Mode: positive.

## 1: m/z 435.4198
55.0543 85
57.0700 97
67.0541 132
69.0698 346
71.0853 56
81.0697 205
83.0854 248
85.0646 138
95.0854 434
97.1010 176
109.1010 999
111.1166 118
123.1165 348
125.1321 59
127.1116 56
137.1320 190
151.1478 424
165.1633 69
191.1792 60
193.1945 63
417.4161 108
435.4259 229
C29H55O2+; most likely C29H54O2 as [M+H]+. No structure assigned. Confidence 0.76. It comes off at 400 s. Energy setting: 32.
Peak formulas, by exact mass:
- 55.0543: C4H7+
- 57.0700: C4H9+
- 67.0541: C5H7+
- 69.0698: C5H9+
- 71.0853: C5H11+
- 81.0697: C6H9+
- 83.0854: C6H11+
- 85.0646: C5H9O+
- 95.0854: C7H11+
- 97.1010: C7H13+
- 109.1010: C8H13+
- 111.1166: C8H15+
- 125.1321: C9H17+
- 127.1116: C8H15O+
- 137.1320: C10H17+
- 151.1478: C11H19+
- 165.1633: C12H21+
- 191.1792: C14H23+
- 193.1945: C14H25+

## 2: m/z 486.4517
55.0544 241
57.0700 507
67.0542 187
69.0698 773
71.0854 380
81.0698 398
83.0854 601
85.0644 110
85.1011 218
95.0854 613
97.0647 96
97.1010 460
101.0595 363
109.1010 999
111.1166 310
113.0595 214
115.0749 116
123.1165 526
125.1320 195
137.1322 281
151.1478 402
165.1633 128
Best ion formula, uncertain: C29H60NO4+. Another ion of the same compound would help confirm this. Confidence 0.59. It comes off at 408 s. Energy setting: 32.
Peak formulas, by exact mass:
- 55.0544: C4H7+
- 57.0700: C4H9+
- 67.0542: C5H7+
- 69.0698: C5H9+
- 71.0854: C5H11+
- 81.0698: C6H9+
- 83.0854: C6H11+
- 85.0644: C5H9O+
- 85.1011: C6H13+
- 95.0854: C7H11+
- 97.0647: C6H9O+
- 97.1010: C7H13+
- 101.0595: C5H9O2+
- 109.1010: C8H13+
- 111.1166: C8H15+
- 113.0595: C6H9O2+
- 115.0749: C6H11O2+
- 125.1320: C9H17+
- 137.1322: C10H17+
- 151.1478: C11H19+
- 165.1633: C12H21+

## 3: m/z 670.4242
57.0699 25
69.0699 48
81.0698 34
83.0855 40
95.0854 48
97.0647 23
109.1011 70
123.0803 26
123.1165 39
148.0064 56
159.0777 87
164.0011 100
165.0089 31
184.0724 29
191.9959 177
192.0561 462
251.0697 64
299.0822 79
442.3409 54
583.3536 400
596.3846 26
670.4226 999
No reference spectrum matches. Formula: undetermined. Low-mass fragments fit 109.1011 C8H13+, 95.0854 C7H11+, 83.0855 C6H11+, 81.0698 C6H9+, 69.0699 C5H9+, 57.0699 C4H9+. It comes off at 405 s. Energy setting: 32.

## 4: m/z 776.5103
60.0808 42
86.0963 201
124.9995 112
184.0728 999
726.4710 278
Best ion formula, uncertain: C40H75NO11P+. Class: Glycerophospholipids. Confidence 0.64. It comes off at 399 s. Energy setting: 32.
Candidates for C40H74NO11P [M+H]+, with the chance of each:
- CCCCCCCCCCCCCC(=O)OCC(COP(=O)([O-])OCC[N+](C)(C)C)OC(=O)CC=CCC1C(O)CC(O)C1C=CC(O)CCCCC 7%
- CCCCCCCCCCCCCC(=O)OC(COC(=O)CC=CCC1C(O)CC(O)C1C=CC(O)CCCCC)COP(=O)([O-])OCC[N+](C)(C)C 5%
- none of these 88%
Peak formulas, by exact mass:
- 60.0808: C3H10N+
- 86.0963: C5H12N+
- 124.9995: C2H6O4P+
- 184.0728: C5H15NO4P+
- 726.4710: C39H69NO9P+ (CH6O2 lost)

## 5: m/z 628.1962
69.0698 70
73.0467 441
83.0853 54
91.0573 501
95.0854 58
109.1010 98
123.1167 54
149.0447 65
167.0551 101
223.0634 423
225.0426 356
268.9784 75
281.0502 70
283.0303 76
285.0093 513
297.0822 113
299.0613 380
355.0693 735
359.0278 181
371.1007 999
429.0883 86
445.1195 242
Likely siloxane background ion. Confidence 0.95. It comes off at 404 s. Energy setting: 32.

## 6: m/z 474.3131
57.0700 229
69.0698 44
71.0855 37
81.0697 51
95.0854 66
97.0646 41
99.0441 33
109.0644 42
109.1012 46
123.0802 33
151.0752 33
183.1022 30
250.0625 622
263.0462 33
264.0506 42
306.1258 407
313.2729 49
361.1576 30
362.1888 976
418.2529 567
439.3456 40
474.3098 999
Best ion formula, uncertain: C28H45NO3P+. Class: Benzene and substituted derivatives. Confidence 0.72. It comes off at 402 s. Energy setting: 32.
Candidates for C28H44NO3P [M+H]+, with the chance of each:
- CC(C)(C)c1ccc(OP(N)(=O)Oc2ccc(C(C)(C)C)cc2C(C)(C)C)c(C(C)(C)C)c1 (in silico) 18%
- none of these 82%
Peak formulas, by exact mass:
- 57.0700: C4H9+
- 69.0698: C5H9+
- 81.0697: C6H9+
- 95.0854: C7H11+
- 109.1012: C8H13+
- 250.0625: C12H13NO3P+
- 306.1258: C16H21NO3P+
- 362.1888: C20H29NO3P+
- 474.3098: precursor

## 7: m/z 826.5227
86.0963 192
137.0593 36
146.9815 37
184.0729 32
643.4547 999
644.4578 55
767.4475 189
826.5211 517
C42H78NNaO11P+; most likely C42H78NO11P as [M+Na]+. No structure assigned. Class: Glycerophospholipids. Confidence 0.86. It comes off at 401 s. Energy setting: 32.
Candidates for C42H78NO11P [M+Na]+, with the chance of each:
- CCCCCCCCCCCCCCCC(=O)OCC(COP(=O)([O-])OCC[N+](C)(C)C)OC(=O)CC=CCC1C(O)CC(O)C1C=CC(O)CCCCC 15%
- CCCCCCCCCCCCCCCC(=O)OC(COC(=O)CC=CCC1C(O)CC(O)C1C=CC(O)CCCCC)COP(=O)([O-])OCC[N+](C)(C)C 5%
- none of these 80%
Peak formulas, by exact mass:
- 86.0963: C5H12N+
- 767.4475: C39H69NaO11P+ (C3H9N lost)
- 826.5211: precursor

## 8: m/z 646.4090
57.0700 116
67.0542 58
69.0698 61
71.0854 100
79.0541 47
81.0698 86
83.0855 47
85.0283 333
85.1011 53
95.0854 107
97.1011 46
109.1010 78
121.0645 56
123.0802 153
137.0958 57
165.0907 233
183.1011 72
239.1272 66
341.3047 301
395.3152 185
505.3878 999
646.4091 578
Best ion formula, uncertain: C33H61NO9P+. Confidence 0.77. It comes off at 403 s. Energy setting: 32.
Peak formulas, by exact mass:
- 57.0700: C4H9+
- 67.0542: C5H7+
- 69.0698: C5H9+
- 71.0854: C5H11+
- 79.0541: C6H7+
- 81.0698: C6H9+
- 83.0855: C6H11+
- 85.0283: C4H5O2+
- 85.1011: C6H13+
- 95.0854: C7H11+
- 97.1011: C7H13+
- 109.1010: C8H13+
- 121.0645: C8H9O+
- 137.0958: C9H13O+
- 165.0907: C10H13O2+
- 183.1011: C10H15O3+
- 239.1272: C13H19O4+
- 341.3047: C21H41O3+
- 395.3152: C24H43O4+
- 505.3878: C31H53O5+
- 646.4091: precursor

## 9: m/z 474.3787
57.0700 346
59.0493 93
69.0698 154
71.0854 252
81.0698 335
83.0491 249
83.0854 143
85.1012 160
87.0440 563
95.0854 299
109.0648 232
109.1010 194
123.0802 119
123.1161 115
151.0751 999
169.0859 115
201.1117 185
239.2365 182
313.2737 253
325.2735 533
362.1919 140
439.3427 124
C26H52NO6+; most likely C26H48O6 as [M+NH4]+. No structure assigned. Confidence 0.72. It comes off at 404 s. Energy setting: 32.
Peak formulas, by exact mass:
- 57.0700: C4H9+
- 59.0493: C3H7O+
- 69.0698: C5H9+
- 71.0854: C5H11+
- 81.0698: C6H9+
- 83.0491: C5H7O+
- 83.0854: C6H11+
- 85.1012: C6H13+
- 87.0440: C4H7O2+
- 95.0854: C7H11+
- 109.0648: C7H9O+
- 109.1010: C8H13+
- 151.0751: C9H11O2+
- 169.0859: C9H13O3+
- 201.1117: C10H17O4+
- 239.2365: C16H31O+
- 313.2737: C19H37O3+
- 325.2735: C20H37O3+
- 439.3427: C26H47O5+ (H2O + NH3 lost)

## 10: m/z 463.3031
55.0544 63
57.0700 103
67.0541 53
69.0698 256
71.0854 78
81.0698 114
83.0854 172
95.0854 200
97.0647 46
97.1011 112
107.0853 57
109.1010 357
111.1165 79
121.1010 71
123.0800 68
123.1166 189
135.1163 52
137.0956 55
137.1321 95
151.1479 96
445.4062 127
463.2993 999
Best ion formula, uncertain: C25H44NaO6+. Another ion of the same compound would help confirm this. Confidence 0.75. The spectrum may be mixed. It comes off at 405 s. Energy setting: 32.
Peak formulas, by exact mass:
- 55.0544: C4H7+
- 57.0700: C4H9+
- 67.0541: C5H7+
- 69.0698: C5H9+
- 71.0854: C5H11+
- 81.0698: C6H9+
- 83.0854: C6H11+
- 95.0854: C7H11+
- 97.0647: C6H9O+
- 97.1011: C7H13+
- 107.0853: C8H11+
- 109.1010: C8H13+
- 111.1165: C8H15+
- 135.1163: C10H15+
- 137.0956: C9H13O+
- 137.1321: C10H17+
- 151.1479: C11H19+
- 463.2993: precursor

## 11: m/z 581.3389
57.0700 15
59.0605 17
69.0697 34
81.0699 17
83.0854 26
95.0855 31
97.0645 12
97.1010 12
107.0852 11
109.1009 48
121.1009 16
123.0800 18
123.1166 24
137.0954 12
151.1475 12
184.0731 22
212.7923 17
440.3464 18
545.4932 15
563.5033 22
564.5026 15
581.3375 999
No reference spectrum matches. Formula: undetermined. Low-mass fragments fit 151.1475 C11H19+, 109.1009 C8H13+, 107.0852 C8H11+, 97.1010 C7H13+, 95.0855 C7H11+, 83.0854 C6H11+, 81.0699 C6H9+, 69.0697 C5H9+, 59.0605 C2H7N2+, 57.0700 C4H9+. It comes off at 408 s. Energy setting: 32.

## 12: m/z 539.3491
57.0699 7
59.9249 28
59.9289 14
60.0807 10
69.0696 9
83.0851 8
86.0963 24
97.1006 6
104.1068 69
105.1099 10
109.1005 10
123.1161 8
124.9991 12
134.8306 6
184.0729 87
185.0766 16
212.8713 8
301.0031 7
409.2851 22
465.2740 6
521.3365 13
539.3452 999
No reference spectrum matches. Formula: undetermined. Precursor loses H2O to 521.3365. Low-mass fragments fit 109.1005 C8H13+, 104.1068 C5H14NO+, 97.1006 C7H13+, 86.0963 C5H12N+, 83.0851 C6H11+, 69.0696 C5H9+, 60.0807 C3H10N+, 57.0699 C4H9+. Possible markers: 104.1068 (choline). It comes off at 407 s. Energy setting: 32.

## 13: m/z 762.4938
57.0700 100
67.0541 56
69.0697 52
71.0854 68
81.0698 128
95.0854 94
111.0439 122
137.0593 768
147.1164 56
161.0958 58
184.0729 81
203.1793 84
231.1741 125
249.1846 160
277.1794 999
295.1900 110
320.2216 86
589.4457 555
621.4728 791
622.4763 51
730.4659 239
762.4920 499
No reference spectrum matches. Formula: undetermined. Precursor loses CH4O to 730.4659, C2H8NO4P to 621.4728. Low-mass fragments fit 147.1164 C11H15+, 95.0854 C7H11+, 81.0698 C6H9+, 71.0854 C5H11+, 69.0697 C5H9+, 67.0541 C5H7+, 57.0700 C4H9+. It comes off at 408 s. Energy setting: 32.

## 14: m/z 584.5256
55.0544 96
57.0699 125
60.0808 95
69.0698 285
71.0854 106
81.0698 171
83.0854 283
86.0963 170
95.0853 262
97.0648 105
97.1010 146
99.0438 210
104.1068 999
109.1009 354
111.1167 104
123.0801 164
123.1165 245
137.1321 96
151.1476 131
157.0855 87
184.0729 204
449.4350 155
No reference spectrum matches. Tentative formulas, best first: C35H70NO5+, score 0.87. Assuming C35H70NO5+: peaks explained: 449.4350 C30H57O2+, 157.0855 C8H13O3+, 151.1476 C11H19+, 137.1321 C10H17+, 111.1167 C8H15+, 109.1009 C8H13+, 99.0438 C5H7O2+, 97.1010 C7H13+, 97.0648 C6H9O+, 95.0853 C7H11+, 83.0854 C6H11+, 81.0698 C6H9+, 71.0854 C5H11+, 69.0698 C5H9+, 57.0699 C4H9+, 55.0544 C4H7+. It comes off at 408 s. Energy setting: 32.

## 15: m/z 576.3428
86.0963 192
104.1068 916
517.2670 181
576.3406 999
Probably LPC 19:0, C27H56NO7P, as [M+K]+. Another ion of the same compound would help confirm this. Confidence 0.70. It comes off at 401 s. Energy setting: 32.
Peak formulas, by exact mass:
- 86.0963: C5H12N+
- 104.1068: C5H14NO+
- 517.2670: C24H47KO7P+ (C3H9N lost)
- 576.3406: precursor

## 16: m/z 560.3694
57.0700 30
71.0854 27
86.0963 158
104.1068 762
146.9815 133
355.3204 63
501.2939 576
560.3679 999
Tentatively the lipid LPC 19:0 (C27H56NO7P, [M+Na]+). Confidence 0.50. It comes off at 401 s. Energy setting: 32.
Peak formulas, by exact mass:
- 86.0963: C5H12N+
- 104.1068: C5H14NO+
- 146.9815: C2H5NaO4P+
- 355.3204: C22H43O3+
- 501.2939: C24H47NaO7P+ (C3H9N lost)
- 560.3679: precursor

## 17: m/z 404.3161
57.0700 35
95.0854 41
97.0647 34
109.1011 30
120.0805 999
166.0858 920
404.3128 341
[M+H]+ of C25H41NO3; probably Phe-C16:0, CCCCCCCCCCCCCCCC(=O)NC(Cc1ccccc1)C(=O)O or a near isomer. Class: Carboxylic acids and derivatives. Confidence 0.81. It comes off at 398 s. Energy setting: 32.
Candidates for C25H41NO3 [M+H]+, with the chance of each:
- Phe-C16:0, CCCCCCCCCCCCCCCC(=O)NC(Cc1ccccc1)C(=O)O 81%
- none of these 19%
Peak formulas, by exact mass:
- 95.0854: C7H11+
- 120.0805: C8H10N+
- 166.0858: C9H12NO2+
- 404.3128: precursor

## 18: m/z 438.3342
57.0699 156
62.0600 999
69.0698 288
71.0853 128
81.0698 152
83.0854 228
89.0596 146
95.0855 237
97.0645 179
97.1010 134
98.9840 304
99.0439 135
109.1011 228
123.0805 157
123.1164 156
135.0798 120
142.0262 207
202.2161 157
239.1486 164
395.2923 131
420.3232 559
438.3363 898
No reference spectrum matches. Tentative formulas, best first: C27H45NNaO2+, score 0.13. Precursor loses H2O to 420.3232. Low-mass fragments fit 109.1011 C8H13+, 97.1010 C7H13+, 95.0855 C7H11+, 89.0596 C4H9O2+, 83.0854 C6H11+, 81.0698 C6H9+, 71.0853 C5H11+, 69.0698 C5H9+, 62.0600 C2H8NO+, 57.0699 C4H9+. It comes off at 407 s. Energy setting: 32.

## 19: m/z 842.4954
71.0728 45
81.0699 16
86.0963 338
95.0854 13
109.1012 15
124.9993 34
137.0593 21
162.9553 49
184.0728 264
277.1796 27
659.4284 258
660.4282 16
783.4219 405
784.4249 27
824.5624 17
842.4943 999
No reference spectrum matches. Formula: undetermined. Precursor loses C3H9N to 783.4219. Low-mass fragments fit 86.0963 C5H12N+. It comes off at 402 s. Energy setting: 32.

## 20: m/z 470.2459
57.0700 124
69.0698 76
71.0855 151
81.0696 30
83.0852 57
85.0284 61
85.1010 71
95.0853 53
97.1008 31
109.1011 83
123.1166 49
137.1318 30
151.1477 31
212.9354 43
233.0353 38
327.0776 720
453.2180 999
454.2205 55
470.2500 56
C27H37NO4P+; most likely C27H33O4P as [M+NH4]+. No structure assigned. Confidence 0.78. It comes off at 400 s. Energy setting: 32.
Peak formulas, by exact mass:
- 57.0700: C4H9+
- 69.0698: C5H9+
- 71.0855: C5H11+
- 83.0852: C6H11+
- 85.1010: C6H13+
- 95.0853: C7H11+
- 109.1011: C8H13+
- 327.0776: C18H16O4P+
- 453.2180: C27H34O4P+ (NH3 lost)
- 470.2500: precursor

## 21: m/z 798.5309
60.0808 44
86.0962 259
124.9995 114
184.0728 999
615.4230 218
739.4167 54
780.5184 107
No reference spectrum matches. Formula: undetermined. Precursor loses H2O to 780.5184. Low-mass fragments fit 86.0962 C5H12N+. It comes off at 398 s. Energy setting: 32.

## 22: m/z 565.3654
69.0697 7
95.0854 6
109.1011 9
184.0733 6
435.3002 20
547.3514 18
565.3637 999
C29H54N2NaO5S+; most likely C29H54N2O5S as [M+Na]+. No structure assigned. Class: Fatty Acyls. Another ion of the same compound would help confirm this. Confidence 0.89. It comes off at 407 s. Energy setting: 32.
Peak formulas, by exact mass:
- 69.0697: C5H9+
- 95.0854: C7H11+
- 109.1011: C8H13+
- 547.3514: C29H52N2NaO4S+ (H2O lost)
- 565.3637: precursor

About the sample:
Organism or sample type: Mus musculus
Mass spectrometer: Thermo Q Exactive HF hybrid Orbitrap
Run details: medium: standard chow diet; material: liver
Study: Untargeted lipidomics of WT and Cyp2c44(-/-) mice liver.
